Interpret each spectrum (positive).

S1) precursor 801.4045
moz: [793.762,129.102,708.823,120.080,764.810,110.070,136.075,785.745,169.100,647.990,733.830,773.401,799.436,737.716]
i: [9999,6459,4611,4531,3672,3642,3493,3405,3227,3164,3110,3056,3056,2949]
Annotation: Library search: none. No formula scored well. Small ions: 129.102 C6H13N2O+. The spectrum may be mixed. Retention 769 s. Energy setting: 15.

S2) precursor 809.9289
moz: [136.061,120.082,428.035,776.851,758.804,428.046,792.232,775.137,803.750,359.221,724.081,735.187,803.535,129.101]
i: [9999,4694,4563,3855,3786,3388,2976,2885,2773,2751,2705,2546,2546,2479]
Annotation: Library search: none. No formula scored well. The spectrum may be mixed. Retention 784 s. Energy setting: 15.

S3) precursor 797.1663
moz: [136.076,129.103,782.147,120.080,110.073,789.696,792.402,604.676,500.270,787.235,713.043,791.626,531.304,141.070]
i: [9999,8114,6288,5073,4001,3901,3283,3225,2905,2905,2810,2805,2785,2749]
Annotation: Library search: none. No formula scored well. Small ions: 141.070 C11H9+, 136.076 C8H10NO+. Commonly read as 136.076 (tyrosine immonium), though other structures fit. The spectrum may be mixed. Retention 771 s. Energy setting: 15.

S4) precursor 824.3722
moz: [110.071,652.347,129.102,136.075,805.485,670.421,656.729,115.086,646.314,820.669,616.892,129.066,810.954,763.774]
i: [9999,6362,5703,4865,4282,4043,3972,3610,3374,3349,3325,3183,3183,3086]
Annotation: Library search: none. No formula scored well. Small ions: 129.066 C5H9N2O2+, 110.071 C5H8N3+. Commonly read as 110.071 (histidine immonium), though other structures fit. The spectrum may be mixed. Retention 816 s. Energy setting: 15.

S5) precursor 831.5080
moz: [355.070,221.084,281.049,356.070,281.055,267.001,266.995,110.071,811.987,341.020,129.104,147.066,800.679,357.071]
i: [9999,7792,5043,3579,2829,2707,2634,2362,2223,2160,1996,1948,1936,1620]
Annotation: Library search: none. No formula scored well. Small ions: 110.071 C5H8N3+. Commonly read as 110.071 (histidine immonium), though other structures fit. The spectrum may be mixed. Retention 793 s. Energy setting: 15.

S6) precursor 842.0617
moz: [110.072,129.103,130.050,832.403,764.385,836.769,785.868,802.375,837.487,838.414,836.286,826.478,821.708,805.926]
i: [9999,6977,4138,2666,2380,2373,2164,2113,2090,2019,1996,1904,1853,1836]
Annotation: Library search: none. No formula scored well. Small ions: 130.050 C5H8NO3+, 110.072 C5H8N3+. Commonly read as 110.072 (histidine immonium), though other structures fit. The spectrum may be mixed. Retention 822 s. Energy setting: 15.

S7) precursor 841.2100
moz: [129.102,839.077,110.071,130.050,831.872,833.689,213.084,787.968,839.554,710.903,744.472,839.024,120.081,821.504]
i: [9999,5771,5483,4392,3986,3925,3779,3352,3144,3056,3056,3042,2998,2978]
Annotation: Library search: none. No formula scored well. Small ions: 130.050 C5H8NO3+, 120.081 C8H10N+. Commonly read as 120.081 (phenylalanine immonium), though other structures fit. The spectrum may be mixed. Retention 820 s. Energy setting: 15.

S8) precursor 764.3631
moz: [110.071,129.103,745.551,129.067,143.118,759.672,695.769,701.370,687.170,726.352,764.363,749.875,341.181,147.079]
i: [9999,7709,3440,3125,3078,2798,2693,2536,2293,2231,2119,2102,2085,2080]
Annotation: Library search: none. No formula scored well. Small ions: 143.118 C7H15N2O+, 129.103 C6H13N2O+, 110.071 C5H8N3+. Commonly read as 110.071 (histidine immonium), though other structures fit. The spectrum may be mixed. Retention 814 s. Energy setting: 15.

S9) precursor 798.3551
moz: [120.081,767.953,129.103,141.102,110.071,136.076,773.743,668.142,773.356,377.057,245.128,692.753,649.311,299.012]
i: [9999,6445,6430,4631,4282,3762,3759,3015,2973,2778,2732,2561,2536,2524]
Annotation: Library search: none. No formula scored well. Small ions: 136.076 C8H10NO+, 129.103 C6H13N2O+, 120.081 C8H10N+, 110.071 C5H8N3+. Commonly read as 136.076 (tyrosine immonium), 120.081 (phenylalanine immonium), 110.071 (histidine immonium), though other structures fit. The spectrum may be mixed. Retention 768 s. Energy setting: 15.

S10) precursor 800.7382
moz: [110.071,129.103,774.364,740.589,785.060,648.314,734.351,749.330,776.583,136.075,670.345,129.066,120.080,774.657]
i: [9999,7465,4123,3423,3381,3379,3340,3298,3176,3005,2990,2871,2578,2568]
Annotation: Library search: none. No formula scored well. Small ions: 129.103 C6H13N2O+, 129.066 C5H9N2O2+, 120.080 C8H10N+, 110.071 C5H8N3+. Commonly read as 120.080 (phenylalanine immonium), 110.071 (histidine immonium), though other structures fit. The spectrum may be mixed. Retention 812 s. Energy setting: 15.

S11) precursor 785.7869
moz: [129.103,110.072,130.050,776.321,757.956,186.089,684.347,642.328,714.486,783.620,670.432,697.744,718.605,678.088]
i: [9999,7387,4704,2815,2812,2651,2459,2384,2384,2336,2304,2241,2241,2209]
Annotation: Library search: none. No formula scored well. Small ions: 130.050 C5H8NO3+, 129.103 C6H13N2O+, 110.072 C5H8N3+. Commonly read as 110.072 (histidine immonium), though other structures fit. The spectrum may be mixed. Retention 819 s. Energy setting: 15.

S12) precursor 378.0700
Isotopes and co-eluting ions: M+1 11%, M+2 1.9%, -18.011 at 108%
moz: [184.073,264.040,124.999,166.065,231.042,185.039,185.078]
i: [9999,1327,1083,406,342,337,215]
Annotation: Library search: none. No formula scored well. Retention 713 s. Energy setting: 15.

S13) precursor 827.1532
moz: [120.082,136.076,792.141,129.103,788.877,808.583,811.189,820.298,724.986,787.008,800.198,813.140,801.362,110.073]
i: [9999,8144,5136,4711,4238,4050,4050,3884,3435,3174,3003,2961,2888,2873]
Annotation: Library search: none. No formula scored well. Small ions: 136.076 C8H10NO+, 129.103 C6H13N2O+, 120.082 C8H10N+. Commonly read as 136.076 (tyrosine immonium), 120.082 (phenylalanine immonium), though other structures fit. The spectrum may be mixed. Retention 772 s. Energy setting: 15.

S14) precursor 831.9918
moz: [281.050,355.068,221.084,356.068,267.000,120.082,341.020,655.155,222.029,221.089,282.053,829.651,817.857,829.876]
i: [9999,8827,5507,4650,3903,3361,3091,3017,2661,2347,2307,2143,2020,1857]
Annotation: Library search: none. No formula scored well. Small ions: 120.082 C8H10N+. Commonly read as 120.082 (phenylalanine immonium), though other structures fit. The spectrum may be mixed. Retention 773 s. Energy setting: 15.

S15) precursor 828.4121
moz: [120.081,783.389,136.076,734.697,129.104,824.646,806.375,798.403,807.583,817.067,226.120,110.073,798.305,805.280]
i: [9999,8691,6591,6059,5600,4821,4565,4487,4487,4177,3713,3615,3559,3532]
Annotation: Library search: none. No formula scored well. Small ions: 136.076 C8H10NO+, 120.081 C8H10N+. Commonly read as 136.076 (tyrosine immonium), 120.081 (phenylalanine immonium), though other structures fit. The spectrum may be mixed. Retention 768 s. Energy setting: 15.

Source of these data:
Acquired on: Waters SYNAPT G2-S
